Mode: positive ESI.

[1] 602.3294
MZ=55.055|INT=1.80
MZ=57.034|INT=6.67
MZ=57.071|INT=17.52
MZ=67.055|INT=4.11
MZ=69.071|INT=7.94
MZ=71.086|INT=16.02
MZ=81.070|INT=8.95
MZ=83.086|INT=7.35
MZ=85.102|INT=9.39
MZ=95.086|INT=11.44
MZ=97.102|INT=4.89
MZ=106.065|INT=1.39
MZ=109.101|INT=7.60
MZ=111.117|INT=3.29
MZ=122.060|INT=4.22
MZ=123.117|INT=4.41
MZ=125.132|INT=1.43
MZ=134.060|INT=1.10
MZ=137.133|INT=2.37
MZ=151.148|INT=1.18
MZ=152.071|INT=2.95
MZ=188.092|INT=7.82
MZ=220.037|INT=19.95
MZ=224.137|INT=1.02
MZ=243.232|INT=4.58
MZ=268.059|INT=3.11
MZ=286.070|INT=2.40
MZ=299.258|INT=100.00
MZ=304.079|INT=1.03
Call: Small ions: 109.101 C8H13+, 95.086 C7H11+, 85.102 C6H13+, 83.086 C6H11+, 81.070 C6H9+, 71.086 C5H11+. Candidate ion formulas, none certain: C26H53NO12P+, score 0.26; C31H49NNaO9+, score 0.08. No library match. RT 5.1 min.

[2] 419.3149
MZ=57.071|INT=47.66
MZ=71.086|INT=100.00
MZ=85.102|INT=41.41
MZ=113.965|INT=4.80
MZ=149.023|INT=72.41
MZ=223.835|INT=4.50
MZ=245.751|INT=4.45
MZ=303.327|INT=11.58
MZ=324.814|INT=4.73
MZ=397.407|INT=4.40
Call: Likely formula C26H42O4 ([M+H]+, ion C26H43O4+). Likely class: Benzene and substituted derivatives. Estimated probability 0.97. RT 5.1 min.
Peak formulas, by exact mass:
57.071 C4H9+
71.086 C5H11+
85.102 C6H13+
149.023 C8H5O3+
Possible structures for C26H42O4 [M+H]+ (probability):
Diisononyl phthalate, CC(C)CCCCCCOC(=O)c1ccccc1C(=O)OCCCCCCC(C)C, p=0.30
Bis(3,5,5-trimethylhexyl) phthalate, CC(CCOC(=O)c1ccccc1C(=O)OCCC(C)CC(C)(C)C)CC(C)(C)C, p=0.05
bis(2,4-dimethylheptyl) benzene-1,2-dicarboxylate, CCCC(C)CC(C)COC(=O)c1ccccc1C(=O)OCC(C)CC(C)CCC, p=0.03
none of these, p=0.62

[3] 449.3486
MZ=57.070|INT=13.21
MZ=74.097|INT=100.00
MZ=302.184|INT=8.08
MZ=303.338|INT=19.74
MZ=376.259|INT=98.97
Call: Candidate ion formulas, none certain: C25H45N4O3+, score 0.55. Top candidate: [M+H]+ of C25H44N4O3. If C25H45N4O3+: fragments: 376.259 C21H34N3O3+, 74.097 C4H12N+, 57.070 C4H9+. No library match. RT 5.1 min.

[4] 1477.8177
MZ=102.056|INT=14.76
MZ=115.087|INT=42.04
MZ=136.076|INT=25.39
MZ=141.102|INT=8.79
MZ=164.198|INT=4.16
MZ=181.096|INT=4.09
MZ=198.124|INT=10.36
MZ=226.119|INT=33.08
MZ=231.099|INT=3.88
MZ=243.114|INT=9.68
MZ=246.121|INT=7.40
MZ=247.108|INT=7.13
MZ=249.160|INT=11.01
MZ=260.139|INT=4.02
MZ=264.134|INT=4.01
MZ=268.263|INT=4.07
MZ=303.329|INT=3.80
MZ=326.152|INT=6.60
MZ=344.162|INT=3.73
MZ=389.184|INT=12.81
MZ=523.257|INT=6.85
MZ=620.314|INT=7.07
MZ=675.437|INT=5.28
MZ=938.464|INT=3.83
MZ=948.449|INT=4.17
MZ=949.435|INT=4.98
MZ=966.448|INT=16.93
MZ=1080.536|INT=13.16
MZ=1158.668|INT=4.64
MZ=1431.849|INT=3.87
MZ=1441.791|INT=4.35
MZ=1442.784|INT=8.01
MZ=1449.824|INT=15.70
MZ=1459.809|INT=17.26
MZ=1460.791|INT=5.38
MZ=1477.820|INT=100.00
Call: [M+H]+ of C73H112N12O20; a weak lead is CCCCCCCCCCCCCCC(O)CC(=O)NC(CCC(=O)O)C(=O)NC(CCCN)C(=O)NC1Cc2ccc(cc2)OC(=O)C(C(C)CC)NC(=O)C(Cc2ccc(O)cc2)NC(=O)C(CCC(N)=O)NC(=O)C2CCCN2C(=O)C(C)NC(=O)C(CCC(=O)O)NC(=O)C(C(C)O)NC1=O or something close to it. Likely class: Peptidomimetics. Estimated probability 0.53. RT 5.1 min.
Peak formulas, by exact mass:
102.056 C4H8NO2+
115.087 C5H11N2O+
136.076 C8H10NO+
141.102 C7H13N2O+
198.124 C9H16N3O2+
226.119 C10H16N3O3+
231.099 C10H11N6O+
243.114 C14H15N2O2+
246.121 C9H12N9+
247.108 C13H15N2O3+
249.160 C14H21N2O2+
260.139 C14H18N3O2+
264.134 C13H18N3O3+
268.263 C17H34NO+
326.152 C20H22O4+•
344.162 C19H18N7+
389.184 C20H21N8O+
1442.784 C73H108N11O19+
1449.824 C72H113N12O19+
1459.809 C73H111N12O19+
1460.791 C73H110N11O20+
1477.820 C73H113N12O20+ (precursor)
Possible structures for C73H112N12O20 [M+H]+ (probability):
CCC(C)CCCCCCCCCCC(O)CC(=O)NC(CCC(=O)O)C(=O)NC(CCCN)C(=O)NC1Cc2ccc(cc2)OC(=O)C(C(C)CC)NC(=O)C(Cc2ccc(O)cc2)NC(=O)C(CCC(N)=O)NC(=O)C2CCCN2C(=O)C(C)NC(=O)C(CCC(=O)O)NC(=O)C(C(C)O)NC1=O, p=0.18
CCCCCCCCCCCCCCC(O)CC(=O)NC(CCC(=O)O)C(=O)NC(CCCN)C(=O)NC1Cc2ccc(cc2)OC(=O)C(C(C)CC)NC(=O)C(Cc2ccc(O)cc2)NC(=O)C(CCC(N)=O)NC(=O)C2CCCN2C(=O)C(C)NC(=O)C(CCC(=O)O)NC(=O)C(C(C)O)NC1=O, p=0.07
CCCCCCCCCCCC(C)CCC(O)C(=O)NC(CCC(=O)O)C(=O)NC(CCCN)C(=O)NC1Cc2ccc(cc2)OC(=O)C(C(C)CC)NC(=O)C(Cc2ccc(O)cc2)NC(=O)C(CCC(N)=O)NC(=O)C2CCCN2C(=O)C(C)NC(=O)C(CCC(=O)O)NC(=O)C(C(C)O)NC1=O, p=0.04
CCC(C)C1NC(=O)C(Cc2ccc(O)cc2)NC(=O)C(CCC(N)=O)NC(=O)C2CCCN2C(=O)C(C)NC(=O)C(CCC(=O)O)NC(=O)C(C(C)O)NC(=O)C(NC(=O)C(CCCN)NC(=O)C(CCC(=O)O)NC(=O)CC(O)CCCCCCCCCCCC(C)C)Cc2ccc(cc2)OC1=O (in silico), p=0.03
SNA-60-367-4, CCC1NC(=O)C(CCC(=O)O)NC(=O)C(C(C)O)NC(=O)C(NC(=O)C(CCCN)NC(=O)C(CCC(=O)O)NC(=O)CC(O)CCCCCCCCCCC(C)C)Cc2ccc(cc2)OC(=O)C(C(C)CC)NC(=O)C(Cc2ccc(O)cc2)NC(=O)C(CCC(N)=O)NC(=O)C2CCCN2C1=O, p=0.03
none of these, p=0.65

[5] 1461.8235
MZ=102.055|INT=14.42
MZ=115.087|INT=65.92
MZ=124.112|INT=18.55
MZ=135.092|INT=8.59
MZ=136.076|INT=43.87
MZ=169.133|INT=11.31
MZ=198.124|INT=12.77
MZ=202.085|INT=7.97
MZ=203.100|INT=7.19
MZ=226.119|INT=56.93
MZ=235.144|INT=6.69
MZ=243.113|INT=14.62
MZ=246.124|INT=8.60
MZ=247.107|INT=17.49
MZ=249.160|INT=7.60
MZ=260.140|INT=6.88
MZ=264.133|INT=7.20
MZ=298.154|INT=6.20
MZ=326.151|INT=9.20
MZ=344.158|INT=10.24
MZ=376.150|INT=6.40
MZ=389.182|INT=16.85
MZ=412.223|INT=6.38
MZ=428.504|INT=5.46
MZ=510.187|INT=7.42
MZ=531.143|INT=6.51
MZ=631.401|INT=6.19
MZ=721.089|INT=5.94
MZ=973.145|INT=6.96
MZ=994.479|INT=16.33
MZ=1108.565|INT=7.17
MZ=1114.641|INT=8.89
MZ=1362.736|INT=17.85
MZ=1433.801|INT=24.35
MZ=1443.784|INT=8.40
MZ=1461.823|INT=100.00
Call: [M+H]+ of C73H112N12O19; a weak lead is CCC(C)C1NC(=O)C(Cc2ccc(O)cc2)NC(=O)C(CCC(N)=O)NC(=O)C2CCCN2C(=O)C(C(C)C)NC(=O)C(CCC(=O)O)NC(=O)C(C(C)O)NC(=O)C(NC(=O)C(CCCN)NC(=O)C(CCC(=O)O)NC(=O)CCCCCCCCCCCC(C)C)Cc2ccc(cc2)OC1=O or something close to it. Likely class: Peptidomimetics. Estimated probability 0.55. RT 5.2 min.
Peak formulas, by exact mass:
102.055 C4H8NO2+
115.087 C5H11N2O+
124.112 C8H14N+
135.092 C8H11N2+
136.076 C8H10NO+
198.124 C9H16N3O2+
202.085 C8H8N7+
226.119 C10H16N3O3+
235.144 C13H19N2O2+
243.113 C14H15N2O2+
246.124 C13H16N3O2+
247.107 C13H15N2O3+
249.160 C14H21N2O2+
260.140 C14H18N3O2+
264.133 C9H14N9O+
326.151 C18H20N3O3+
1362.736 C71H100N11O16+
1461.823 C73H113N12O19+ (precursor)
Possible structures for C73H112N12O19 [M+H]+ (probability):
CCC(C)C1NC(=O)C(Cc2ccc(O)cc2)NC(=O)C(CCC(N)=O)NC(=O)C2CCCN2C(=O)C(C(C)C)NC(=O)C(CCC(=O)O)NC(=O)C(C(C)O)NC(=O)C(NC(=O)C(CCCN)NC(=O)C(CCC(=O)O)NC(=O)CCCCCCCCCCCC(C)C)Cc2ccc(cc2)OC1=O, p=0.55
SNA-60-367-19, CCC(C)C1N=C(O)C(Cc2ccc(O)cc2)N=C(O)C(CCC(N)=O)N=C(O)C2CCCN2C(=O)C(C)N=C(O)C(CCC(=O)O)N=C(O)C(C(C)O)N=C(O)C(NC(=O)C(CCCN)NC(=O)C(CCC(=O)O)NC(=O)CCCCCCCCCCCCCC(C)C)Cc2ccc(cc2)OC1=O, p=0.05
none of these, p=0.40

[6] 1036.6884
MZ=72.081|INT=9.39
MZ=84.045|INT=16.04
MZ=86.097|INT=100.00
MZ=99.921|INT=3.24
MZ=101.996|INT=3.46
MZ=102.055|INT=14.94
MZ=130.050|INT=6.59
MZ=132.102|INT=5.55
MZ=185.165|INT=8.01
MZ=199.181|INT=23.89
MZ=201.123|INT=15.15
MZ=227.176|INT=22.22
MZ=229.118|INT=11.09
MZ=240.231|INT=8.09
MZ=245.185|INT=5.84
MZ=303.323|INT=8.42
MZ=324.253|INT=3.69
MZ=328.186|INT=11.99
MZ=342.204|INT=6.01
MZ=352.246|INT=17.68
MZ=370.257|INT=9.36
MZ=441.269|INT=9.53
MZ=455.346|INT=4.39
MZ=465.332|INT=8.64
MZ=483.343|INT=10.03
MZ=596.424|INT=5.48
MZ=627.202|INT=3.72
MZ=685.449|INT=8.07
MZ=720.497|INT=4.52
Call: Likely formula C53H93N7O13 ([M+H]+, ion C53H94N7O13+). Likely class: Peptidomimetics. Estimated probability 0.98. RT 5.2 min.
Peak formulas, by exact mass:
72.081 C4H10N+
84.045 C4H6NO+
86.097 C5H12N+
102.055 C4H8NO2+
130.050 C5H8NO3+
132.102 C6H14NO2+
185.165 C10H21N2O+
199.181 C11H23N2O+
201.123 C9H17N2O3+
227.176 C12H23N2O2+
229.118 C10H17N2O4+
303.323 C15H39N6+
352.246 C16H30N7O2+
370.257 C16H32N7O3+
441.269 C20H41O10+
455.346 C20H47N4O7+
483.343 C26H47N2O6+
596.424 C27H58N5O9+
720.497 C31H70N5O13+
Possible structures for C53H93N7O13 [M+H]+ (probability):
Surfactin C, CC(C)CCCCCCCCCC1CC(O)=NC(CCC(=O)O)C(O)=NC(CC(C)C)C(O)=NC(CC(C)C)C(O)=NC(C(C)C)C(O)=NC(CC(=O)O)C(O)=NC(CC(C)C)C(O)=NC(CC(C)C)C(=O)O1, p=0.30
CCCCCCCCCCCCC1CC(=O)NC(CCC(=O)O)C(=O)NC(CC(C)C)C(=O)NC(CC(C)C)C(=O)NC(C(C)C)C(=O)NC(CC(=O)O)C(=O)NC(CC(C)C)C(=O)NC(CC(C)C)C(=O)O1, p=0.15
CC(C)CCCCCCCCCCC1OC(=O)C(CC(C)C)NC(=O)C(CC(C)C)NC(=O)C(CC(=O)O)NC(=O)C(C(C)C)NC(=O)C(CC(C)C)NC(=O)C(CC(C)C)NC(=O)C(CCC(=O)O)NC1=O, p=0.07
CCC(C)CCCCCCCCC1CC(O)=NC(CCC(=O)O)C(O)=NC(CC(C)C)C(O)=NC(CC(C)C)C(O)=NC(C(C)C)C(O)=NC(CC(=O)O)C(O)=NC(CC(C)C)C(O)=NC(CC(C)C)C(=O)O1, p=0.06
CCC(C)CCCCCCCCC1CC(=O)NC(CCC(=O)O)C(=O)NC(CC(C)C)C(=O)NC(CC(C)C)C(=O)NC(C(C)C)C(=O)NC(CC(=O)O)C(=O)NC(CC(C)C)C(=O)NC(C(C)CC)C(=O)O1, p=0.05
none of these, p=0.37

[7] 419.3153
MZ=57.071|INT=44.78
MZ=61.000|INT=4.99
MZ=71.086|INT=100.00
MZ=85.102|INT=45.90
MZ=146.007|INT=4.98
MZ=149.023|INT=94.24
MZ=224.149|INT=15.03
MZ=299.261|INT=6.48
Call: Likely formula C26H42O4 ([M+H]+, ion C26H43O4+). Likely class: Benzene and substituted derivatives. Estimated probability 0.97. RT 5.3 min.
Peak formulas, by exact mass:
57.071 C4H9+
71.086 C5H11+
85.102 C6H13+
149.023 C8H5O3+
Possible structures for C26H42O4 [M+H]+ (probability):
Diisononyl phthalate, CC(C)CCCCCCOC(=O)c1ccccc1C(=O)OCCCCCCC(C)C, p=0.30
Bis(3,5,5-trimethylhexyl) phthalate, CC(CCOC(=O)c1ccccc1C(=O)OCCC(C)CC(C)(C)C)CC(C)(C)C, p=0.05
bis(2,4-dimethylheptyl) benzene-1,2-dicarboxylate, CCCC(C)CC(C)COC(=O)c1ccccc1C(=O)OCC(C)CC(C)CCC, p=0.03
none of these, p=0.62

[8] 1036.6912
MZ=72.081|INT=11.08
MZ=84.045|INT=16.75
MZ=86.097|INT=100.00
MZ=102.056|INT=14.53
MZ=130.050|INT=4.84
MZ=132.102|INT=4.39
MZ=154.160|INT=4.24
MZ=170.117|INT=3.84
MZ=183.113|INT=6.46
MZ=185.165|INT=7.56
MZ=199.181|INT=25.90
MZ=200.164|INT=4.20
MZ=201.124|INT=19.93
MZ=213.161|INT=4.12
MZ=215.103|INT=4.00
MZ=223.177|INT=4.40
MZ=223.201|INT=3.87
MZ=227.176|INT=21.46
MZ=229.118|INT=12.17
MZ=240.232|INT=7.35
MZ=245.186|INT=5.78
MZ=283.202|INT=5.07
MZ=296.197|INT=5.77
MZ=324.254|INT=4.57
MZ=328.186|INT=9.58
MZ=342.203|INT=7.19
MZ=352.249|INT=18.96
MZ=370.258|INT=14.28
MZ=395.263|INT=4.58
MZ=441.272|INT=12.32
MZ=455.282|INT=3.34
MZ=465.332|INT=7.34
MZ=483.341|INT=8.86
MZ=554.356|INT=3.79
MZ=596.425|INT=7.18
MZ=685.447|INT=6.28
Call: Likely formula C53H93N7O13 ([M+H]+, ion C53H94N7O13+). Likely class: Peptidomimetics. Estimated probability 1.00. RT 5.3 min.
Peak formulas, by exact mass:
72.081 C4H10N+
84.045 C4H6NO+
86.097 C5H12N+
102.056 C4H8NO2+
130.050 C5H8NO3+
132.102 C6H14NO2+
154.160 C10H20N+
183.113 C9H15N2O2+
185.165 C10H21N2O+
199.181 C11H23N2O+
200.164 C11H22NO2+
201.124 C9H17N2O3+
213.161 C11H21N2O2+
215.103 C9H15N2O4+
223.177 C8H23N4O3+
227.176 C12H23N2O2+
229.118 C10H17N2O4+
240.232 C15H30NO+
245.186 C12H25N2O3+
283.202 C15H27N2O3+
296.197 C15H26N3O3+
324.254 C19H34NO3+
328.186 C15H26N3O5+
352.249 C20H34NO4+
370.258 C18H34N4O4+•
395.263 C15H35N6O6+
441.272 C21H37N4O6+
465.332 C26H45N2O5+
Possible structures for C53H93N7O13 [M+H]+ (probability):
Surfactin C, CC(C)CCCCCCCCCC1CC(O)=NC(CCC(=O)O)C(O)=NC(CC(C)C)C(O)=NC(CC(C)C)C(O)=NC(C(C)C)C(O)=NC(CC(=O)O)C(O)=NC(CC(C)C)C(O)=NC(CC(C)C)C(=O)O1, p=0.30
CCCCCCCCCCCCC1CC(=O)NC(CCC(=O)O)C(=O)NC(CC(C)C)C(=O)NC(CC(C)C)C(=O)NC(C(C)C)C(=O)NC(CC(=O)O)C(=O)NC(CC(C)C)C(=O)NC(CC(C)C)C(=O)O1, p=0.15
CC(C)CCCCCCCCCCC1OC(=O)C(CC(C)C)NC(=O)C(CC(C)C)NC(=O)C(CC(=O)O)NC(=O)C(C(C)C)NC(=O)C(CC(C)C)NC(=O)C(CC(C)C)NC(=O)C(CCC(=O)O)NC1=O, p=0.07
CCC(C)CCCCCCCCC1CC(O)=NC(CCC(=O)O)C(O)=NC(CC(C)C)C(O)=NC(CC(C)C)C(O)=NC(C(C)C)C(O)=NC(CC(=O)O)C(O)=NC(CC(C)C)C(O)=NC(CC(C)C)C(=O)O1, p=0.06
CCC(C)CCCCCCCCC1CC(=O)NC(CCC(=O)O)C(=O)NC(CC(C)C)C(=O)NC(CC(C)C)C(=O)NC(C(C)C)C(=O)NC(CC(=O)O)C(=O)NC(CC(C)C)C(=O)NC(C(C)CC)C(=O)O1, p=0.05
none of these, p=0.37

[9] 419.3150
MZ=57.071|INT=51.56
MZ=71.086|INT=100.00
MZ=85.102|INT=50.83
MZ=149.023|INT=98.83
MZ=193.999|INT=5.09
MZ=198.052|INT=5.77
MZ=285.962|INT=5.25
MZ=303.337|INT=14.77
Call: Likely formula C26H42O4 ([M+H]+, ion C26H43O4+). Likely class: Benzene and substituted derivatives. Estimated probability 0.97. RT 5.4 min.
Peak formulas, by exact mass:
57.071 C4H9+
71.086 C5H11+
85.102 C6H13+
149.023 C8H5O3+
Possible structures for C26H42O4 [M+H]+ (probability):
Diisononyl phthalate, CC(C)CCCCCCOC(=O)c1ccccc1C(=O)OCCCCCCC(C)C, p=0.30
Bis(3,5,5-trimethylhexyl) phthalate, CC(CCOC(=O)c1ccccc1C(=O)OCCC(C)CC(C)(C)C)CC(C)(C)C, p=0.05
bis(2,4-dimethylheptyl) benzene-1,2-dicarboxylate, CCCC(C)CC(C)COC(=O)c1ccccc1C(=O)OCC(C)CC(C)CCC, p=0.03
none of these, p=0.62

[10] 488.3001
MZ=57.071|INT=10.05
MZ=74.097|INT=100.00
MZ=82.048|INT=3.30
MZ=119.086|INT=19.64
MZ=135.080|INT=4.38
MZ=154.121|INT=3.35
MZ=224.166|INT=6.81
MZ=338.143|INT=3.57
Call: Ion formula probably C28H42NO6+. A better scan would help confirm this. Estimated probability 0.69. RT 5.4 min.
Peak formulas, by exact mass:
57.071 C4H9+
74.097 C4H12N+
119.086 C9H11+
135.080 C9H11O+

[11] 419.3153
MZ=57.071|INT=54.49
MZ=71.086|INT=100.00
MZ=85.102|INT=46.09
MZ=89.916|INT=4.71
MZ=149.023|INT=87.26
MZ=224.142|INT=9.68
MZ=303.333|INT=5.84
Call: Likely formula C26H42O4 ([M+H]+, ion C26H43O4+). Likely class: Benzene and substituted derivatives. Estimated probability 0.97. RT 5.5 min.
Peak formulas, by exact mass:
57.071 C4H9+
71.086 C5H11+
85.102 C6H13+
149.023 C8H5O3+
Possible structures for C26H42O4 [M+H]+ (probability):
Diisononyl phthalate, CC(C)CCCCCCOC(=O)c1ccccc1C(=O)OCCCCCCC(C)C, p=0.30
Bis(3,5,5-trimethylhexyl) phthalate, CC(CCOC(=O)c1ccccc1C(=O)OCCC(C)CC(C)(C)C)CC(C)(C)C, p=0.05
bis(2,4-dimethylheptyl) benzene-1,2-dicarboxylate, CCCC(C)CC(C)COC(=O)c1ccccc1C(=O)OCC(C)CC(C)CCC, p=0.03
none of these, p=0.62

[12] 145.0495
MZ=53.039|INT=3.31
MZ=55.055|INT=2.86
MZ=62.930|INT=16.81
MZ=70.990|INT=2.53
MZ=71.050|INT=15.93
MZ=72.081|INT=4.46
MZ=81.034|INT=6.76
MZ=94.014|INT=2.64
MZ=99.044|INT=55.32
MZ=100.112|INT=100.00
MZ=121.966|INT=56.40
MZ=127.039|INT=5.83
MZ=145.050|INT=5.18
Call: The ion is C6H9O4+. May be an in-source fragment. Some main peaks are unassigned, so the spectrum may be mixed. RT 5.5 min.

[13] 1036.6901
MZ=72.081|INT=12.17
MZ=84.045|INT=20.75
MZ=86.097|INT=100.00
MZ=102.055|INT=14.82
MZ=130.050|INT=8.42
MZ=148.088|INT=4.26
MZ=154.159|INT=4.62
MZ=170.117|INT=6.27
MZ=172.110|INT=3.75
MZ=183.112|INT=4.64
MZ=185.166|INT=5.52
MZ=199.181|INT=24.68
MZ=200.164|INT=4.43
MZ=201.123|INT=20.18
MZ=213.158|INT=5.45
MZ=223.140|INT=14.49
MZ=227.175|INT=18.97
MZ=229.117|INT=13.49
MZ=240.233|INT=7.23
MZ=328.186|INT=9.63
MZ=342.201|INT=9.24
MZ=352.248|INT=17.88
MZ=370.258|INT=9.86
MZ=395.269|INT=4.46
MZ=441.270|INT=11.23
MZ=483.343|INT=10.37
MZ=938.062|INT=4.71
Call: Likely formula C53H93N7O13 ([M+H]+, ion C53H94N7O13+). Likely class: Peptidomimetics. Estimated probability 0.98. RT 5.5 min.
Peak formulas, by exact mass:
72.081 C4H10N+
84.045 C4H6NO+
86.097 C5H12N+
102.055 C4H8NO2+
130.050 C5H8NO3+
148.088 C8H10N3+
154.159 C10H20N+
170.117 C9H16NO2+
185.166 C10H21N2O+
199.181 C11H23N2O+
201.123 C9H17N2O3+
223.140 C7H19N4O4+
229.117 C8H15N5O3+•
240.233 C15H30NO+
352.248 C20H34NO4+
370.258 C16H32N7O3+
441.270 C20H41O10+
483.343 C26H47N2O6+
Possible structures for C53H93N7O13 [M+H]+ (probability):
Surfactin C, CC(C)CCCCCCCCCC1CC(O)=NC(CCC(=O)O)C(O)=NC(CC(C)C)C(O)=NC(CC(C)C)C(O)=NC(C(C)C)C(O)=NC(CC(=O)O)C(O)=NC(CC(C)C)C(O)=NC(CC(C)C)C(=O)O1, p=0.30
CCCCCCCCCCCCC1CC(=O)NC(CCC(=O)O)C(=O)NC(CC(C)C)C(=O)NC(CC(C)C)C(=O)NC(C(C)C)C(=O)NC(CC(=O)O)C(=O)NC(CC(C)C)C(=O)NC(CC(C)C)C(=O)O1, p=0.15
CC(C)CCCCCCCCCCC1OC(=O)C(CC(C)C)NC(=O)C(CC(C)C)NC(=O)C(CC(=O)O)NC(=O)C(C(C)C)NC(=O)C(CC(C)C)NC(=O)C(CC(C)C)NC(=O)C(CCC(=O)O)NC1=O, p=0.07
CCC(C)CCCCCCCCC1CC(O)=NC(CCC(=O)O)C(O)=NC(CC(C)C)C(O)=NC(CC(C)C)C(O)=NC(C(C)C)C(O)=NC(CC(=O)O)C(O)=NC(CC(C)C)C(O)=NC(CC(C)C)C(=O)O1, p=0.06
CCC(C)CCCCCCCCC1CC(=O)NC(CCC(=O)O)C(=O)NC(CC(C)C)C(=O)NC(CC(C)C)C(=O)NC(C(C)C)C(=O)NC(CC(=O)O)C(=O)NC(CC(C)C)C(=O)NC(C(C)CC)C(=O)O1, p=0.05
none of these, p=0.37

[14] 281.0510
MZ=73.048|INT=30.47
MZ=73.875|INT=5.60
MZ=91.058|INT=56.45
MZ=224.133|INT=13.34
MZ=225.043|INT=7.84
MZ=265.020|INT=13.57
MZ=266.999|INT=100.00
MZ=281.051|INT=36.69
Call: Reads as siloxane background ion. Estimated probability 0.95. RT 5.6 min.

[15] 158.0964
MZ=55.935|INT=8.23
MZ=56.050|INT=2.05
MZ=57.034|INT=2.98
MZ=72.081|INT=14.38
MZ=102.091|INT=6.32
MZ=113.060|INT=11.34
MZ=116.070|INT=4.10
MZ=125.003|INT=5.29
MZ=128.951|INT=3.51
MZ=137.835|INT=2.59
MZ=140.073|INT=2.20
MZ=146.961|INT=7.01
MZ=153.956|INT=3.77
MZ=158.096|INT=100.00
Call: Ion formula probably C11H12N+. May be an in-source fragment. RT 5.6 min.

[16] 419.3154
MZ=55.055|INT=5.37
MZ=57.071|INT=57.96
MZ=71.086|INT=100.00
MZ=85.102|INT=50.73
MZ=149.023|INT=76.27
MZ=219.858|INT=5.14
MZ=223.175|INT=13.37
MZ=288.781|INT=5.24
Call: Likely formula C26H42O4 ([M+H]+, ion C26H43O4+). Likely class: Benzene and substituted derivatives. Estimated probability 0.97. RT 5.6 min.
Peak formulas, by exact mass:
55.055 C4H7+
57.071 C4H9+
71.086 C5H11+
85.102 C6H13+
149.023 C8H5O3+
Possible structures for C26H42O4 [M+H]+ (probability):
Diisononyl phthalate, CC(C)CCCCCCOC(=O)c1ccccc1C(=O)OCCCCCCC(C)C, p=0.30
Bis(3,5,5-trimethylhexyl) phthalate, CC(CCOC(=O)c1ccccc1C(=O)OCCC(C)CC(C)(C)C)CC(C)(C)C, p=0.05
bis(2,4-dimethylheptyl) benzene-1,2-dicarboxylate, CCCC(C)CC(C)COC(=O)c1ccccc1C(=O)OCC(C)CC(C)CCC, p=0.03
none of these, p=0.62

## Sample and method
The study covers: Botrytis cinerea, Bacillus subtilis
MS platform: Q Exactive HF
Run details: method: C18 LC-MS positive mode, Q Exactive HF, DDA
Project: Botrytis-Bacillus - Interaction
